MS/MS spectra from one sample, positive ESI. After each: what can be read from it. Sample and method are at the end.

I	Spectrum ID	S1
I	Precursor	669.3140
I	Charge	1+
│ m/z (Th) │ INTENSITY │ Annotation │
│ 84.0809 │ 17 │ C5H10N+ │
│ 98.0964 │ 75 │ C6H12N+ │
│ 100.0757 │ 24 │ C5H10NO+ │
│ 110.0966 │ 4 │ C7H12N+ │
│ 112.1120 │ 16 │ C7H14N+ │
│ 119.0492 │ 3 │ C8H7O+ │
│ 129.1387 │ 18 │ C7H17N2+ │
│ 155.1179 │ 26 │ C8H15N2O+ │
│ 169.1337 │ 8 │ C9H17N2O+ │
│ 171.1493 │ 9 │ C9H19N2O+ │
│ 200.1755 │ 5 │ C10H22N3O+ │
│ 212.1748 │ 4 │ C11H22N3O+ │
│ 214.1916 │ 35 │ C11H24N3O+ │
│ 229.2022 │ 13 │ C11H25N4O+ │
│ 251.0701 │ 11 │ C16H11O3+ │
│ 253.0863 │ 4 │ C16H13O3+ │
│ 265.0857 │ 13 │ C17H13O3+ │
│ 322.1442 │ 4 │ C20H20NO3+ │
│ 464.2524 │ 3 │  │
│ 493.2808 │ 19 │ C28H37N4O4+ │
│ 595.2253 │ 4 │  │
│ 669.3135 │ 100 │ precursor │
ID: Likely formula C34H44N4O10 ([M+H]+, ion C34H45N4O10+). It comes off at 57 s.

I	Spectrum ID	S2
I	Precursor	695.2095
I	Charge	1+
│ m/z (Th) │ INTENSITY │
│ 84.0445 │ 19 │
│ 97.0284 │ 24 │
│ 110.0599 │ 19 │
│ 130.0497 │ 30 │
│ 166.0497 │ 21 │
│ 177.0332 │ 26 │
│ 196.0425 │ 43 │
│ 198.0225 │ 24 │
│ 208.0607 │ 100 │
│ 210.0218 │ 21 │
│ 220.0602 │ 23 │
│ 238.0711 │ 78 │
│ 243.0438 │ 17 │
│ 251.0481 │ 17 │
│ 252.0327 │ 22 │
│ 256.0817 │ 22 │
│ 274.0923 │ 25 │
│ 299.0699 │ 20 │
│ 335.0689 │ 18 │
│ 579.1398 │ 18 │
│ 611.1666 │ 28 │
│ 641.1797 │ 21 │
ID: Precursor loses 3 H2O to 641.1797. By mass alone: 130.0497 C5H8NO3+, 97.0284 C5H5O2+, 84.0445 C4H6NO+. Commonly read as 84.0445 (glutamate or glutamine fragment), though other structures fit. Candidate ion formulas, none certain: C35H39N2O9S2+ (score 0.16, explains 100%). It comes off at 63 s.

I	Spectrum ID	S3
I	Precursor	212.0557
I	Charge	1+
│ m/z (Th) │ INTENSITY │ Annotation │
│ 95.0492 │ 7 │ C6H7O+ │
│ 110.0601 │ 55 │ C6H8NO+ │
│ 111.0439 │ 3 │  │
│ 122.0599 │ 7 │ C7H8NO+ (C2H2O4 lost) │
│ 123.0443 │ 6 │ C7H7O2+ (C2H3NO3 lost) │
│ 124.0393 │ 5 │ C6H6NO2+ (C3H4O3 lost) │
│ 138.0550 │ 90 │ C7H8NO2+ (C2H2O3 lost) │
│ 139.0391 │ 16 │ C7H7O3+ (C2H3NO2 lost) │
│ 139.0627 │ 3 │  │
│ 151.0261 │ 3 │  │
│ 155.0579 │ 5 │  │
│ 156.0658 │ 3 │  │
│ 166.0500 │ 100 │ C8H8NO3+ (CH2O2 lost) │
│ 194.0447 │ 12 │ C9H8NO4+ (H2O lost) │
ID: Likely DIMBOA, COc1ccc2c(c1)OC(O)C(=O)N2O (C9H9NO5, [M+H]+). Likely class: Benzoxazines. It comes off at 64 s.
Candidates for C9H9NO5 [M+H]+, with the chance of each: DIMBOA, COc1ccc2c(c1)OC(O)C(=O)N2O: 0.77 | other: 0.23

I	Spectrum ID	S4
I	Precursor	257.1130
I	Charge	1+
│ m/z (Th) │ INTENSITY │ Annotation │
│ 110.0602 │ 4 │ C6H8NO+ │
│ 111.0805 │ 4 │  │
│ 138.0549 │ 39 │ C7H8NO2+ │
│ 166.0500 │ 100 │ C8H8NO3+ (C3H9NO2 lost) │
│ 183.0802 │ 3 │  │
│ 194.0448 │ 4 │ C9H8NO4+ (C2H9NO lost) │
│ 212.0545 │ 3 │  │
│ 212.8208 │ 3 │  │
│ 225.1238 │ 14 │  │
ID: Ion formula probably C11H17N2O5+. Likely class: Carboxylic acids and derivatives. This scan alone may not settle the call. It comes off at 56 s.

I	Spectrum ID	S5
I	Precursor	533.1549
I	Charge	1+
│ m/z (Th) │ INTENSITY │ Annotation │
│ 76.0395 │ 8 │ C2H6NO2+ │
│ 130.0499 │ 23 │ C5H8NO3+ │
│ 131.0451 │ 10 │ C4H7N2O3+ │
│ 149.0379 │ 7 │  │
│ 166.0499 │ 8 │ C8H8NO3+ │
│ 177.0329 │ 100 │  │
│ 196.0427 │ 53 │ C9H10NO2S+ │
│ 198.0219 │ 32 │ C8H8NO3S+ │
│ 210.0220 │ 38 │ C9H8NO3S+ │
│ 231.0435 │ 7 │  │
│ 234.0220 │ 7 │ C11H8NO3S+ │
│ 251.0482 │ 30 │  │
│ 252.0323 │ 9 │  │
│ 288.0643 │ 12 │  │
│ 299.0691 │ 13 │ C12H15N2O5S+ │
│ 306.0746 │ 13 │ C10H16N3O6S+ │
│ 309.0533 │ 7 │ C13H13N2O5S+ │
│ 337.0485 │ 11 │ C14H13N2O6S+ │
│ 354.0756 │ 14 │ C14H16N3O6S+ │
│ 372.0864 │ 9 │ C14H18N3O7S+ │
│ 408.0857 │ 7 │ C17H18N3O7S+ │
│ 426.0967 │ 13 │ C17H20N3O8S+ │
ID: Likely formula C20H28N4O11S ([M+H]+, ion C20H29N4O11S+). Likely class: Carboxylic acids and derivatives. It comes off at 60 s.

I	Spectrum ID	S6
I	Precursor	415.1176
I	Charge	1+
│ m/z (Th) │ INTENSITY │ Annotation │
│ 138.0550 │ 2 │  │
│ 164.0166 │ 100 │ C8H6NOS+ │
│ 166.0500 │ 2 │  │
│ 236.0382 │ 3 │  │
│ 253.0639 │ 2 │  │
│ 351.1007 │ 2 │  │
│ 379.0959 │ 11 │ C17H19N2O6S+ (2 H2O lost) │
│ 397.1065 │ 13 │ C17H21N2O7S+ (H2O lost) │
ID: Likely formula C17H22N2O8S ([M+H]+, ion C17H23N2O8S+). It comes off at 65 s.

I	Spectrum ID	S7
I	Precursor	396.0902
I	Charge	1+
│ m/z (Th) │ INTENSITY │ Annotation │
│ 160.0371 │ 10 │ C7H7NNaO2+ │
│ 161.0209 │ 7 │ C7H6NaO3+ │
│ 185.0423 │ 8 │ C6H10NaO5+ │
│ 188.0322 │ 2 │  │
│ 203.0529 │ 15 │ C6H12NaO6+ │
│ 216.0270 │ 2 │  │
│ 231.0477 │ 67 │ C7H12NaO7+ │
│ 234.0375 │ 4 │ C9H9NNaO5+ │
│ 396.0906 │ 100 │ precursor │
ID: Tentatively DIMBOA + O-Hex, COc1ccc2c(c1)OC(OC1OC(CO)C(O)C(O)C1O)C(=O)N2O or a related isomer (C15H19NO10, [M+Na]+). Likely class: Organooxygen compounds. It comes off at 61 s.
Candidates for C15H19NO10 [M+Na]+, with the chance of each: DIMBOA + O-Hex, COc1ccc2c(c1)OC(OC1OC(CO)C(O)C(O)C1O)C(=O)N2O: 0.68 | COc1ccc2c(c1)OC(O)C(=O)N2OC1OC(CO)C(O)C(O)C1O: 0.06 | other: 0.26

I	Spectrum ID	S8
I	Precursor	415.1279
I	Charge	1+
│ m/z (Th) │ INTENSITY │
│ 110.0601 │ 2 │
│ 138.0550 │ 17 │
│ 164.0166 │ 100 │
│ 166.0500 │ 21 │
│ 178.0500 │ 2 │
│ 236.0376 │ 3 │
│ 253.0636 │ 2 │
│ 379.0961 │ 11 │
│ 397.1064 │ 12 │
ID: By mass alone: 138.0550 C7H8NO2+. Candidate ion formulas, none certain: C16H23N4O7S+ (score 0.28, explains 77%). It comes off at 62 s.

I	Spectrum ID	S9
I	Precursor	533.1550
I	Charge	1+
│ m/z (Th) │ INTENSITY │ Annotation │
│ 84.0445 │ 8 │ C4H6NO+ │
│ 130.0499 │ 24 │ C5H8NO3+ │
│ 131.0451 │ 10 │ C4H7N2O3+ │
│ 138.0550 │ 9 │ C7H8NO2+ │
│ 166.0500 │ 12 │ C8H8NO3+ │
│ 170.0270 │ 11 │ C7H8NO2S+ │
│ 177.0329 │ 92 │  │
│ 179.0487 │ 10 │  │
│ 196.0428 │ 100 │ C9H10NO2S+ │
│ 198.0219 │ 34 │ C8H8NO3S+ │
│ 210.0220 │ 41 │ C9H8NO3S+ │
│ 231.0434 │ 12 │  │
│ 233.0591 │ 11 │  │
│ 234.0220 │ 8 │ C11H8NO3S+ │
│ 251.0483 │ 33 │  │
│ 252.0323 │ 9 │  │
│ 288.0642 │ 12 │  │
│ 299.0691 │ 28 │ C12H15N2O5S+ │
│ 306.0748 │ 11 │  │
│ 337.0487 │ 14 │ C14H13N2O6S+ │
│ 354.0757 │ 13 │ C14H16N3O6S+ │
│ 426.0967 │ 12 │ C17H20N3O8S+ │
ID: Likely formula C20H28N4O11S ([M+H]+, ion C20H29N4O11S+). Likely class: Carboxylic acids and derivatives. It comes off at 66 s.

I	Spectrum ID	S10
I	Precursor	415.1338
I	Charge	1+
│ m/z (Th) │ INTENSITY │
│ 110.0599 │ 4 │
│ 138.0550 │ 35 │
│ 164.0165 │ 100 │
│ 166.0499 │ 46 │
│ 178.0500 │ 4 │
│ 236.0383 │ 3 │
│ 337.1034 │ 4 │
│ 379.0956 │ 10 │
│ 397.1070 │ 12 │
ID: Ion formula probably C17H23N2O10+. This ion alone may not settle the call. It comes off at 57 s.

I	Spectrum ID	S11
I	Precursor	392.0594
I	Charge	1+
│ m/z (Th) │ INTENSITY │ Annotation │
│ 76.0218 │ 3 │  │
│ 84.0444 │ 2 │  │
│ 109.0285 │ 3 │  │
│ 117.0369 │ 2 │  │
│ 127.0388 │ 4 │ C6H7O3+ │
│ 138.0554 │ 7 │ C7H8NO2+ │
│ 139.0585 │ 5 │  │
│ 142.0686 │ 2 │  │
│ 142.0866 │ 3 │  │
│ 149.0240 │ 4 │ C8H5O3+ │
│ 160.0376 │ 2 │  │
│ 162.0226 │ 4 │  │
│ 166.0500 │ 33 │ C8H8NO3+ │
│ 167.0535 │ 30 │  │
│ 179.0484 │ 2 │  │
│ 194.0447 │ 4 │ C9H8NO4+ │
│ 195.0487 │ 5 │  │
│ 199.0217 │ 2 │  │
│ 218.0427 │ 39 │ C9H9NNaO4+ │
│ 227.0164 │ 72 │ C7H8NaO7+ │
│ 245.0952 │ 18 │  │
│ 392.0591 │ 100 │ precursor │
ID: Ion formula probably C15H15NNaO10+. It comes off at 56 s.

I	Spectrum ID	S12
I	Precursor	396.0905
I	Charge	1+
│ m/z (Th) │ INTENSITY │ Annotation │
│ 160.0374 │ 8 │ C7H7NNaO2+ │
│ 161.0207 │ 5 │ C7H6NaO3+ │
│ 185.0426 │ 6 │ C6H10NaO5+ │
│ 203.0529 │ 13 │ C6H12NaO6+ │
│ 231.0476 │ 74 │ C7H12NaO7+ │
│ 234.0376 │ 4 │ C9H9NNaO5+ │
│ 396.0902 │ 100 │ precursor │
ID: [M+Na]+ of C15H19NO10; probably DIMBOA + O-Hex, COc1ccc2c(c1)OC(OC1OC(CO)C(O)C(O)C1O)C(=O)N2O or a near isomer. Likely class: Organooxygen compounds. It comes off at 67 s.
Candidates for C15H19NO10 [M+Na]+, with the chance of each: DIMBOA + O-Hex, COc1ccc2c(c1)OC(OC1OC(CO)C(O)C(O)C1O)C(=O)N2O: 0.87 | other: 0.13

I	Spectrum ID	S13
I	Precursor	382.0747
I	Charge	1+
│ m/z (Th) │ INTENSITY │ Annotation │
│ 97.0263 │ 3 │  │
│ 125.0212 │ 2 │  │
│ 141.0521 │ 3 │  │
│ 147.0288 │ 5 │ C5H7O5+ │
│ 157.0471 │ 2 │  │
│ 169.0472 │ 5 │ C6H10NaO4+ │
│ 185.0422 │ 100 │ C6H10NaO5+ │
│ 203.0527 │ 28 │ C6H12NaO6+ │
│ 231.0476 │ 44 │ C7H12NaO7+ │
│ 365.0720 │ 7 │  │
│ 382.0749 │ 35 │ precursor │
ID: Likely formula C14H17NO10 ([M+Na]+, ion C14H17NNaO10+). This ion alone may not settle the call. It comes off at 61 s.

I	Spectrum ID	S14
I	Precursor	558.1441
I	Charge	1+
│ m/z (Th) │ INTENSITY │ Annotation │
│ 160.0373 │ 6 │ C7H7NNaO2+ │
│ 178.0500 │ 2 │  │
│ 185.0418 │ 21 │ C6H10NaO5+ │
│ 203.0527 │ 28 │ C6H12NaO6+ │
│ 213.0372 │ 8 │ C7H10NaO6+ │
│ 231.0474 │ 53 │ C7H12NaO7+ │
│ 365.1056 │ 21 │ C12H22NaO11+ │
│ 378.0833 │ 3 │  │
│ 393.1007 │ 31 │ C13H22NaO12+ │
│ 396.0903 │ 78 │ C15H19NNaO10+ │
│ 558.1431 │ 100 │ precursor │
ID: Likely formula C21H29NO15 ([M+Na]+, ion C21H29NNaO15+). It comes off at 62 s.

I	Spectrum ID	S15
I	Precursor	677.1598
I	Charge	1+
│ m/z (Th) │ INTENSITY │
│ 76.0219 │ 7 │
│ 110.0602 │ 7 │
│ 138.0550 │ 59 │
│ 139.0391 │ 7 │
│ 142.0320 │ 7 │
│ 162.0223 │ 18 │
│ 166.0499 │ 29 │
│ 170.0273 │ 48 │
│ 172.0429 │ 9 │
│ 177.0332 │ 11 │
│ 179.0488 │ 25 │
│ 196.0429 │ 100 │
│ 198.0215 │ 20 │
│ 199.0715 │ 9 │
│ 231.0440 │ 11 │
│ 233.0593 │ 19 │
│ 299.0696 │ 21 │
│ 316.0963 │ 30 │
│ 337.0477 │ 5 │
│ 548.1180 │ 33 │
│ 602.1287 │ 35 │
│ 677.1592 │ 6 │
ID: Precursor loses C2H5NO2 to 602.1287, C5H7NO3 to 548.1180. By mass alone: 139.0391 C7H7O3+, 138.0550 C7H8NO2+, 110.0602 C6H8NO+. It comes off at 64 s.

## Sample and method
Source: Zea mays
MS platform: Q-Exactive
Preparation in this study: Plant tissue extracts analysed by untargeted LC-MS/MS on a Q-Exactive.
Material: sprout
Treatment: uninoculated control
Time: time point T4
Dataset: Corn Time Laps II
Accession: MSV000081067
